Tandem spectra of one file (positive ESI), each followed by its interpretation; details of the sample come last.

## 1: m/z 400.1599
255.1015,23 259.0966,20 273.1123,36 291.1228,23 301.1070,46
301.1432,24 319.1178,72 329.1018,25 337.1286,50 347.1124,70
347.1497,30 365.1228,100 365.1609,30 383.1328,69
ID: Likely formula C18H22O9 ([M+NH4]+, ion C18H26NO9+). It comes off at 3.6 min.

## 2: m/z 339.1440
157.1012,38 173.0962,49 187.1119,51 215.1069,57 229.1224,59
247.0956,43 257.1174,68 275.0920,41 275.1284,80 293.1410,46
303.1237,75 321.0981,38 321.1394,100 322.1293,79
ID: Precursor loses 2 H2O to 303.1237, CH2O2 + H2O to 275.1284. It comes off at 4.0 min.

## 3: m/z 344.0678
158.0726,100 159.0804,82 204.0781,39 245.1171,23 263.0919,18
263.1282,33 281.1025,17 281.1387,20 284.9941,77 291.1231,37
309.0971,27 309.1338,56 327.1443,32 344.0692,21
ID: Likely calcium adduct ion: CaC9H22NO8S+. It comes off at 4.4 min.

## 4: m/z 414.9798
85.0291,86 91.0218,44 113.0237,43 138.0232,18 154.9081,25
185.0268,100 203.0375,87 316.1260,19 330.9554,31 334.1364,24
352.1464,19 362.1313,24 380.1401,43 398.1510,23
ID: Small ions: 113.0237 C5H5O3+, 85.0291 C4H5O2+. It comes off at 4.5 min.

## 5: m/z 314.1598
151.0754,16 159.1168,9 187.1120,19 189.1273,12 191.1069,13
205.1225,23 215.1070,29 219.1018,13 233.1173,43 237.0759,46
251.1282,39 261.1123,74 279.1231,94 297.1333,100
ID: Likely formula C15H20O6 ([M+NH4]+, ion C15H24NO6+). It comes off at 5.2 min.
Fragment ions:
  151.0754: C9H11O2+
  187.1120: C13H15O+
  189.1273: C13H17O+
  191.1069: C12H15O2+
  205.1225: C13H17O2+
  215.1070: C14H15O2+ (CH9NO4 lost)
  219.1018: C13H15O3+ (C2H9NO3 lost)
  233.1173: C14H17O3+ (CH7NO3 lost)
  237.0759: C12H13O5+ (C3H11NO lost)
  251.1282: C14H19O4+ (CH5NO2 lost)
  261.1123: C15H17O4+ (2 H2O + NH3 lost)
  279.1231: C15H19O5+ (H2O + NH3 lost)

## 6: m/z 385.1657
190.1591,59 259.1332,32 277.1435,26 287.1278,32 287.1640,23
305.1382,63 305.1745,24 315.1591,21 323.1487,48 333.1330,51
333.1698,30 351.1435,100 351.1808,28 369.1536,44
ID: Not annotated. It comes off at 5.8 min.

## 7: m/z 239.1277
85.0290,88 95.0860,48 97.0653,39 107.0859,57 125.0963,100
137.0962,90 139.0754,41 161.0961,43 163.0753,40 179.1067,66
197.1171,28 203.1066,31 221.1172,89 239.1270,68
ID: Precursor loses H2O to 221.1172, 2 H2O to 203.1066, C2H4O2 to 179.1067, C5H8O4 to 107.0859. Ranked ion formulas (unconfirmed): C13H19O4+ (score 0.94, explains 57%). Top candidate: [M+H]+ of C13H18O4. If C13H19O4+: main product ions: 221.1172 C13H17O3+, 203.1066 C13H15O2+, 197.1171 C11H17O3+, 179.1067 C11H15O2+, 163.0753 C10H11O2+, 161.0961 C11H13O+, 139.0754 C8H11O2+, 137.0962 C9H13O+, 125.0963 C8H13O+, 107.0859 C8H11+, 97.0653 C6H9O+, 95.0860 C7H11+, 85.0290 C4H5O2+. It comes off at 6.1 min.

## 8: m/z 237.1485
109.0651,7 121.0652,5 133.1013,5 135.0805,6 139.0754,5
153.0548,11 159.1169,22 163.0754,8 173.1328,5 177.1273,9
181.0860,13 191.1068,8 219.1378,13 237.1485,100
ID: Likely formula C14H20O3 ([M+H]+, ion C14H21O3+). It comes off at 6.7 min.
Fragment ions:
  109.0651: C7H9O+
  121.0652: C8H9O+
  135.0805: C9H11O+
  139.0754: C8H11O2+ (C6H10O lost)
  153.0548: C8H9O3+ (C6H12 lost)
  163.0754: C10H11O2+ (C4H10O lost)
  173.1328: C13H17+ (CH2O2 + H2O lost)
  177.1273: C12H17O+ (C2H4O2 lost)
  181.0860: C10H13O3+ (C4H8 lost)
  191.1068: C12H15O2+ (C2H6O lost)
  219.1378: C14H19O2+ (H2O lost)
  237.1485: precursor

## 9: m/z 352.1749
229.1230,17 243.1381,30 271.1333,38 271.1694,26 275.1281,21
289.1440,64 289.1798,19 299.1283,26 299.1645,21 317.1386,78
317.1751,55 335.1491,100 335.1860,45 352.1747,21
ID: Likely formula C18H22O6 ([M+NH4]+, ion C18H26NO6+). It comes off at 6.8 min.
Fragment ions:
  229.1230: C15H17O2+
  243.1381: C16H19O2+
  271.1333: C17H19O3+ (CH7NO3 lost)
  275.1281: C16H19O4+ (C2H7NO2 lost)
  289.1440: C17H21O4+ (CH5NO2 lost)
  299.1283: C18H19O4+ (2 H2O + NH3 lost)
  317.1386: C18H21O5+ (H2O + NH3 lost)
  352.1747: precursor

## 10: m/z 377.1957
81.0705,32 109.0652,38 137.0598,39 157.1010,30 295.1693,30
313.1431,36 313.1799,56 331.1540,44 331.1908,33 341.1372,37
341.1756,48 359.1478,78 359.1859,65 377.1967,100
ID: Likely formula C21H28O6 ([M+H]+, ion C21H29O6+). It comes off at 7.3 min.
Fragment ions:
  81.0705: C6H9+
  109.0652: C7H9O+
  137.0598: C8H9O2+
  331.1908: C20H27O4+ (CH2O2 lost)
  341.1756: C21H25O4+ (2 H2O lost)
  359.1859: C21H27O5+ (H2O lost)
  377.1967: precursor

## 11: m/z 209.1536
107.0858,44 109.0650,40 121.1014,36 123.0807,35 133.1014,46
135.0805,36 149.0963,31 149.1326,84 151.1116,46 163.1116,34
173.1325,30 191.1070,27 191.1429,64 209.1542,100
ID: Likely formula C13H20O2 ([M+H]+, ion C13H21O2+). It comes off at 7.6 min.
Fragment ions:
  107.0858: C8H11+
  109.0650: C7H9O+
  121.1014: C9H13+ (C4H8O2 lost)
  123.0807: C8H11O+ (C5H10O lost)
  135.0805: C9H11O+ (C4H10O lost)
  149.0963: C10H13O+ (C3H8O lost)
  149.1326: C11H17+ (C2H4O2 lost)
  151.1116: C10H15O+ (C3H6O lost)
  163.1116: C11H15O+ (C2H6O lost)
  173.1325: C13H17+ (2 H2O lost)
  191.1429: C13H19O+ (H2O lost)
  209.1542: precursor
Chance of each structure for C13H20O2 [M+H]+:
  CC(=O)C=CC12OC1(C)CCCC2(C)C: 0.11
  3,3,5-trimethyl-4-[(E)-3-oxobut-1-enyl]cyclohexan-1-one, CC(=O)C=CC1C(C)CC(=O)CC1(C)C: 0.06
  none of these: 0.83

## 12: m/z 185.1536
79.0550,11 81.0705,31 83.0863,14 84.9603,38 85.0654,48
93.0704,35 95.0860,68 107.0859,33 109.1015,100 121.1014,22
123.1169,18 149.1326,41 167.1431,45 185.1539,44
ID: Likely formula C11H20O2 ([M+H]+, ion C11H21O2+). It comes off at 7.8 min.
Fragment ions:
  79.0550: C6H7+
  81.0705: C6H9+
  83.0863: C6H11+
  85.0654: C5H9O+
  93.0704: C7H9+ (C4H12O2 lost)
  95.0860: C7H11+ (C4H10O2 lost)
  107.0859: C8H11+ (C3H10O2 lost)
  109.1015: C8H13+ (C3H8O2 lost)
  121.1014: C9H13+ (C2H8O2 lost)
  123.1169: C9H15+ (C2H6O2 lost)
  149.1326: C11H17+ (2 H2O lost)
  167.1431: C11H19O+ (H2O lost)
  185.1539: precursor

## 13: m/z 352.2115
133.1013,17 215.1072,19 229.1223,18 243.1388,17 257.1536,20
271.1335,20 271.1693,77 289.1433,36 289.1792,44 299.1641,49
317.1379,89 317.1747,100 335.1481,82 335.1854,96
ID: Likely formula C19H26O5 ([M+NH4]+, ion C19H30NO5+). It comes off at 7.8 min.

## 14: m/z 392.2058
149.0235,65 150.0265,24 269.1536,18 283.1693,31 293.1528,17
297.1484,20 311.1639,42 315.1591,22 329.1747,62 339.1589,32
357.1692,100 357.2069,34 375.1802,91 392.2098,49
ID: Likely formula C21H26O6 ([M+NH4]+, ion C21H30NO6+). It comes off at 8.0 min.

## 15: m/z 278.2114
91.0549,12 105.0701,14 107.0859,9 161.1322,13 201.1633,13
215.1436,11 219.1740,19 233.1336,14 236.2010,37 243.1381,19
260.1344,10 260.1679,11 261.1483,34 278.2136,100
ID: Likely formula C17H27NO2 ([M+H]+, ion C17H28NO2+). A better scan would help confirm this. It comes off at 8.1 min.
Fragment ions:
  91.0549: C7H7+
  105.0701: C8H9+
  107.0859: C8H11+
  161.1322: C12H17+
  215.1436: C15H19O+ (C2H9NO lost)
  236.2010: C15H26NO+ (C2H2O lost)
  278.2136: precursor

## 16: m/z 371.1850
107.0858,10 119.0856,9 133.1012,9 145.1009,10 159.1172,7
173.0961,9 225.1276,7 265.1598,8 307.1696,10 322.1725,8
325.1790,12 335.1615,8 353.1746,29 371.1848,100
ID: Composition C22H27O5+; not identified further. It comes off at 8.2 min.
Fragment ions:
  107.0858: C8H11+
  119.0856: C9H11+
  173.0961: C12H13O+
  225.1276: C16H17O+
  265.1598: C19H21O+
  307.1696: C21H23O2+ (CH2O2 + H2O lost)
  371.1848: precursor

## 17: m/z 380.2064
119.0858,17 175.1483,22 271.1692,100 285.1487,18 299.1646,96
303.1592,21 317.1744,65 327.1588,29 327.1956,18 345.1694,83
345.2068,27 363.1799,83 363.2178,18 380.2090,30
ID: Likely formula C20H26O6 ([M+NH4]+, ion C20H30NO6+). It comes off at 8.4 min.

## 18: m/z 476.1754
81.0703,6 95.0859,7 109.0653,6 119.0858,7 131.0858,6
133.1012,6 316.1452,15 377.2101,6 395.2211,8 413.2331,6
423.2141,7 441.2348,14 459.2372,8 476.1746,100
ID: Small ions: 131.0858 C10H11+, 119.0858 C9H11+, 109.0653 C7H9O+, 95.0859 C7H11+, 81.0703 C6H9+. It comes off at 8.5 min.

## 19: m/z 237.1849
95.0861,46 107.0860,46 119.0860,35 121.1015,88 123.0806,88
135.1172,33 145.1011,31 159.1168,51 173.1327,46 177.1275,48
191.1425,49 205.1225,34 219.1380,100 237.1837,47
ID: Likely formula C15H24O2 ([M+H]+, ion C15H25O2+). It comes off at 8.8 min.
Fragment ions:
  95.0861: C7H11+
  107.0860: C8H11+
  119.0860: C9H11+
  121.1015: C9H13+
  123.0806: C8H11O+
  135.1172: C10H15+
  173.1327: C13H17+ (C2H8O2 lost)
  177.1275: C12H17O+ (C3H8O lost)
  237.1837: precursor

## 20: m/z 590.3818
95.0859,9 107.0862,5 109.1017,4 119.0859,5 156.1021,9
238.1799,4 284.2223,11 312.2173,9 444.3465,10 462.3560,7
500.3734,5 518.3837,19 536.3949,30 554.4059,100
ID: Small ions: 156.1021 C8H14NO2+, 119.0859 C9H11+, 107.0862 C8H11+, 95.0859 C7H11+. It comes off at 8.8 min.

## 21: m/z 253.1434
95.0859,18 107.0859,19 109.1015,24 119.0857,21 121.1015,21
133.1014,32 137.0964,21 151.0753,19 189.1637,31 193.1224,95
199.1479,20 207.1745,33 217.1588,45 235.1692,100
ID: Composition C14H21O4+; not identified further. It comes off at 8.9 min.
Fragment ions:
  95.0859: C7H11+
  107.0859: C8H11+
  109.1015: C8H13+
  119.0857: C9H11+
  121.1015: C9H13+
  137.0964: C9H13O+
  151.0753: C9H11O2+
  193.1224: C12H17O2+ (C2H4O2 lost)

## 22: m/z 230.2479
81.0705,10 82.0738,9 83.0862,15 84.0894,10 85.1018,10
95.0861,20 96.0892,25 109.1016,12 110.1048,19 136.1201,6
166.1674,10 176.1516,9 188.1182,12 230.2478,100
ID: Composition C14H32NO+; not identified further. A better scan would help confirm this. It comes off at 9.1 min.

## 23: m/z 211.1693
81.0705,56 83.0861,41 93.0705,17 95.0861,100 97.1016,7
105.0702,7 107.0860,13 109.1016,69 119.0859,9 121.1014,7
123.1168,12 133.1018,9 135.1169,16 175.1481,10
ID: Likely the lipid FA 13:1;O (C13H24O3, [M+H-H2O]+). It comes off at 9.1 min.
Fragment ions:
  81.0705: C6H9+
  83.0861: C6H11+
  93.0705: C7H9+
  95.0861: C7H11+
  97.1016: C7H13+
  105.0702: C8H9+
  107.0860: C8H11+
  109.1016: C8H13+
  121.1014: C9H13+ (C4H10O2 lost)
  123.1168: C9H15+ (C4H8O2 lost)
  135.1169: C10H15+ (C3H8O2 lost)
  175.1481: C13H19+ (2 H2O lost)

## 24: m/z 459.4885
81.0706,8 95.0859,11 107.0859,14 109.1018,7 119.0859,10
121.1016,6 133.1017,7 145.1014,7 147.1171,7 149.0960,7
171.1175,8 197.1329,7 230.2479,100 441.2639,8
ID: Best ion formula, uncertain: C28H63N2O2+. This ion alone may not settle the call. It comes off at 9.4 min.
Fragment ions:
  81.0706: C6H9+
  95.0859: C7H11+
  107.0859: C8H11+
  109.1018: C8H13+
  121.1016: C9H13+
  230.2479: C14H32NO+

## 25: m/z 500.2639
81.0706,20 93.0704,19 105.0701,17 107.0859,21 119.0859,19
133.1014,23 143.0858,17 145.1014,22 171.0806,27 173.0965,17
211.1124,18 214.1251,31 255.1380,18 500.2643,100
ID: Composition C28H38NO7+; not identified further. It comes off at 9.4 min.
Fragment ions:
  81.0706: C6H9+
  93.0704: C7H9+
  105.0701: C8H9+
  107.0859: C8H11+
  119.0859: C9H11+
  143.0858: C11H11+
  171.0806: C12H11O+
  173.0965: C12H13O+
  211.1124: C15H15O+
  255.1380: C17H19O2+
  500.2643: precursor

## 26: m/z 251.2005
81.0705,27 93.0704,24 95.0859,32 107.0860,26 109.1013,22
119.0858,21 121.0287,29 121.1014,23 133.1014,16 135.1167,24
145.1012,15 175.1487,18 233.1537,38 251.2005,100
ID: Composition C16H27O2+; not identified further. It comes off at 9.5 min.
Fragment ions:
  81.0705: C6H9+
  93.0704: C7H9+
  95.0859: C7H11+
  107.0860: C8H11+
  109.1013: C8H13+
  119.0858: C9H11+
  121.1014: C9H13+
  135.1167: C10H15+
  175.1487: C13H19+ (C3H8O2 lost)
  251.2005: precursor

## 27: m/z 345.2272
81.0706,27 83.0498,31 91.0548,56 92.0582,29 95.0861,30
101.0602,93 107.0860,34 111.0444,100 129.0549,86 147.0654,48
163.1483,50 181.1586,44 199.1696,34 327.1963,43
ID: Likely formula C18H32O6 ([M+H]+, ion C18H33O6+). It comes off at 9.6 min.
Fragment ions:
  81.0706: C6H9+
  83.0498: C5H7O+
  91.0548: C7H7+
  95.0861: C7H11+
  101.0602: C5H9O2+
  107.0860: C8H11+
  111.0444: C6H7O2+
  129.0549: C6H9O3+
  147.0654: C6H11O4+
  163.1483: C12H19+
  181.1586: C12H21O+
  199.1696: C12H23O2+

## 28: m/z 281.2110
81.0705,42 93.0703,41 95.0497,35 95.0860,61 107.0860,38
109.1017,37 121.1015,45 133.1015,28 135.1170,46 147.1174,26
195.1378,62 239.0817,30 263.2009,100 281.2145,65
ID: Precursor loses H2O to 263.2009. Small ions: 147.1174 C11H15+, 135.1170 C10H15+, 121.1015 C9H13+, 109.1017 C8H13+, 107.0860 C8H11+, 95.0860 C7H11+, 95.0497 C6H7O+, 93.0703 C7H9+, 81.0705 C6H9+. It comes off at 9.6 min.

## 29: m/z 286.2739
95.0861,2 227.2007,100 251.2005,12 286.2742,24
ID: Likely formula C17H36NO2 ([M]+, ion C17H36NO2+). It comes off at 9.6 min.
Fragment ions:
  227.2007: C14H27O2+ (C3H9N lost)
  286.2742: precursor
Chance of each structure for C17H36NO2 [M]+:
  2-dodecanoyloxyethyl(trimethyl)azanium, CCCCCCCCCCCC(=O)OCC[N+](C)(C)C: 0.36
  none of these: 0.64

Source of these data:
Source given for the study: environmental samples
MS platform: Q Exactive
Study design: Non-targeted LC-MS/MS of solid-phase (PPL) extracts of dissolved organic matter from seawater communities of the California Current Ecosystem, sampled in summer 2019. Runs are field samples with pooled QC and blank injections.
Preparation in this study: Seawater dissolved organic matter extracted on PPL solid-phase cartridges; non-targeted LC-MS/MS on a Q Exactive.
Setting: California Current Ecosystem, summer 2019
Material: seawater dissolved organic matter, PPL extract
Extract: PPL solid-phase extraction
Dataset: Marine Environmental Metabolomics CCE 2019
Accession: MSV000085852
